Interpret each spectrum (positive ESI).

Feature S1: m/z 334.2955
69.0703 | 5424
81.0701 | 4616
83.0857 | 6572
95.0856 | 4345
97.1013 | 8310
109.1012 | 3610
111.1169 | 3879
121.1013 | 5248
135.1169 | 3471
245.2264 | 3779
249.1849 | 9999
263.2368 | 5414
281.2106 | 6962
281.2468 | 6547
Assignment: Ion formula C18H40NO4+; adduct and structure open. RT = 4.5 min.
Peak formulas, by exact mass: 69.0703: C5H9+; 81.0701: C6H9+; 83.0857: C6H11+; 95.0856: C7H11+; 97.1013: C7H13+; 109.1012: C8H13+; 111.1169: C8H15+; 135.1169: C10H15+; 245.2264: C18H29+; 263.2368: C18H31O+; 281.2468: C18H33O2+

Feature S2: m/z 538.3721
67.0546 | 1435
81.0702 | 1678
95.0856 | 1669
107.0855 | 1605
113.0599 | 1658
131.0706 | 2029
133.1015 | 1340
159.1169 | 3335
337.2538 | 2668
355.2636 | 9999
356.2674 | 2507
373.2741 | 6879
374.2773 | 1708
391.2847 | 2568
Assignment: Likely formula C30H48O7 ([M+NH4]+, ion C30H52NO7+). RT = 4.7 min.
Peak formulas, by exact mass: 67.0546: C5H7+; 81.0702: C6H9+; 95.0856: C7H11+; 107.0855: C8H11+; 113.0599: C6H9O2+; 131.0706: C6H11O3+; 159.1169: C12H15+; 373.2741: C24H37O3+; 391.2847: C24H39O4+

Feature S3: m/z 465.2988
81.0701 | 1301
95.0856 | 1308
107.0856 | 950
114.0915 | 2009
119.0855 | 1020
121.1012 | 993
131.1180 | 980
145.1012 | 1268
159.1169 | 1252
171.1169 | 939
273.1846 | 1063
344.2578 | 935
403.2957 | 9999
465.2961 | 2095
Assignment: Tentative composition C28H42NaO4+. This ion alone may not settle the call. RT = 4.7 min.
Peak formulas, by exact mass: 81.0701: C6H9+; 95.0856: C7H11+; 107.0856: C8H11+; 119.0855: C9H11+; 145.1012: C11H13+; 159.1169: C12H15+; 171.1169: C13H15+; 273.1846: C18H25O2+; 403.2957: C27H40NaO+; 465.2961: C28H42NaO4+ (precursor)

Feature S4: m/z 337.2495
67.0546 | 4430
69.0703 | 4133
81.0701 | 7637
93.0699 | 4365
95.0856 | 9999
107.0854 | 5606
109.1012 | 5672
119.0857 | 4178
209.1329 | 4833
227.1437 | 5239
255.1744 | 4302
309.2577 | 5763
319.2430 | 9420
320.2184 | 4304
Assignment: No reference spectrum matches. No confident formula. Fragments with one fitting formula: 119.0857 C9H11+, 109.1012 C8H13+, 107.0854 C8H11+, 95.0856 C7H11+, 93.0699 C7H9+, 81.0701 C6H9+, 69.0703 C5H9+, 67.0546 C5H7+. RT = 4.8 min

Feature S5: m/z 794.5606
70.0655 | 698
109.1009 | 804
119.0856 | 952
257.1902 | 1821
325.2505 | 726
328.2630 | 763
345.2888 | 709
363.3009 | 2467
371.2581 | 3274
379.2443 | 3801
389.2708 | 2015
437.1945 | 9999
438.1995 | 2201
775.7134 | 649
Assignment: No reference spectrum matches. No confident formula. Fragments with one fitting formula: 119.0856 C9H11+, 109.1009 C8H13+, 70.0655 C4H8N+. RT = 4.8 min

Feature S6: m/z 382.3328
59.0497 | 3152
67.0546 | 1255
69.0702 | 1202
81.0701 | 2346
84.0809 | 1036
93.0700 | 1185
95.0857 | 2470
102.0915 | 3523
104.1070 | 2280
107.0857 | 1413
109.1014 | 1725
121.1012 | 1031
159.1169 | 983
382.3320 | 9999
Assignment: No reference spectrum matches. Tentative formulas, best first: C23H44NO3+, score 0.62. If right, neutral C23H43NO3, [M+H]+. Under C23H44NO3+: fragments: 159.1169 C12H15+, 109.1014 C8H13+, 107.0857 C8H11+, 104.1070 C5H14NO+, 102.0915 C5H12NO+, 95.0857 C7H11+, 93.0700 C7H9+, 84.0809 C5H10N+, 81.0701 C6H9+, 69.0702 C5H9+, 67.0546 C5H7+, 59.0497 C3H7O+. RT = 4.9 min

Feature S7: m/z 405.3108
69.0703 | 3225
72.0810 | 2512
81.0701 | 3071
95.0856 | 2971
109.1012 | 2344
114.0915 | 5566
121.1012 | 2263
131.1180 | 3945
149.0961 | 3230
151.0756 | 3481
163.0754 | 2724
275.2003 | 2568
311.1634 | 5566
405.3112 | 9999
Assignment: Tentative composition C24H41N2O3+. This ion alone may not settle the call. RT = 4.9 min.
Peak formulas, by exact mass: 69.0703: C5H9+; 72.0810: C4H10N+; 81.0701: C6H9+; 95.0856: C7H11+; 109.1012: C8H13+; 114.0915: C6H12NO+; 131.1180: C6H15N2O+; 149.0961: C10H13O+; 151.0756: C9H11O2+; 163.0754: C10H11O2+; 275.2003: C18H27O2+; 405.3112: C24H41N2O3+ (precursor)

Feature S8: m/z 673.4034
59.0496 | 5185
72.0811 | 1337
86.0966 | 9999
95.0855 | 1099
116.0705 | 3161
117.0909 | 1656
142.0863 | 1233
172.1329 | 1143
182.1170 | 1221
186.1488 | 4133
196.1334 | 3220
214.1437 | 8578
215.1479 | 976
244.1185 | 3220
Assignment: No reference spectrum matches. No confident formula. Fragments with one fitting formula: 116.0705 C5H10NO2+, 95.0855 C7H11+, 86.0966 C5H12N+, 72.0811 C4H10N+, 59.0496 C3H7O+. Possible markers: 86.0966 (leucine or isoleucine immonium). RT = 4.9 min

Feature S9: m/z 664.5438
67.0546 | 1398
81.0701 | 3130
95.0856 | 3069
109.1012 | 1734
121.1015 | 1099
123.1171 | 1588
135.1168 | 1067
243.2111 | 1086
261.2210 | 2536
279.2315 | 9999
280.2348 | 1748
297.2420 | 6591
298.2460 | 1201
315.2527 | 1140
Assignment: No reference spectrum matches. No confident formula. Fragments with one fitting formula: 135.1168 C10H15+, 123.1171 C9H15+, 109.1012 C8H13+, 95.0856 C7H11+, 81.0701 C6H9+, 67.0546 C5H7+. RT = 4.9 min

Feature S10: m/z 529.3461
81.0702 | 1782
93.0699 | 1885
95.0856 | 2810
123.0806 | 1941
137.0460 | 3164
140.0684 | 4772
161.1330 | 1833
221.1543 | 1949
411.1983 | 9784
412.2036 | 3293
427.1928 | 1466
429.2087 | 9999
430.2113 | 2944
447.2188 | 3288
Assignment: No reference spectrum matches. No confident formula. Fragments with one fitting formula: 161.1330 C12H17+, 123.0806 C8H11O+, 95.0856 C7H11+, 93.0699 C7H9+, 81.0702 C6H9+. RT = 4.9 min

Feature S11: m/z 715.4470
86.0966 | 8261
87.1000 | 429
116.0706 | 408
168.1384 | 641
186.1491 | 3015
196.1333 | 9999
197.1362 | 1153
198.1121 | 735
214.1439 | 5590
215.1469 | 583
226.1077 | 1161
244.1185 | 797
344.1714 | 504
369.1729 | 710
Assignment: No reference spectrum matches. No confident formula. Fragments with one fitting formula: 168.1384 C10H18NO+, 86.0966 C5H12N+. Possible markers: 86.0966 (leucine or isoleucine immonium). RT = 5.1 min

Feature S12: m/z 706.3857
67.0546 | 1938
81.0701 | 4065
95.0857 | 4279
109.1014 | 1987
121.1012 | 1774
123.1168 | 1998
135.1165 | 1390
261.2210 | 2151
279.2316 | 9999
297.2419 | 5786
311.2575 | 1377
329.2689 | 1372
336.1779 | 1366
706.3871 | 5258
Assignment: Likely formula C34H57N3O11 ([M+Na]+, ion C34H57N3NaO11+). Likely class: Peptidomimetics. This ion alone may not settle the call. RT = 5.1 min.
Peak formulas, by exact mass: 67.0546: C5H7+; 81.0701: C6H9+; 95.0857: C7H11+; 109.1014: C8H13+; 123.1168: C9H15+; 135.1165: C10H15+; 261.2210: C18H29O+; 279.2316: C18H31O2+; 297.2419: C18H33O3+; 311.2575: C19H35O3+; 329.2689: C19H37O4+; 706.3871: C34H57N3NaO11+ (precursor)

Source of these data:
Source: Mus musculus
Mass spectrometer: Q Exactive
Study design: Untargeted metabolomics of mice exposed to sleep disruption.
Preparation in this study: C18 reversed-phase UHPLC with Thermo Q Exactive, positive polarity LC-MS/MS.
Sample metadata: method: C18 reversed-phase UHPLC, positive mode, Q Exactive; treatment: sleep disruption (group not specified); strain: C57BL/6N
Project: ONR MouseStudy
Tags: Sleep disruption
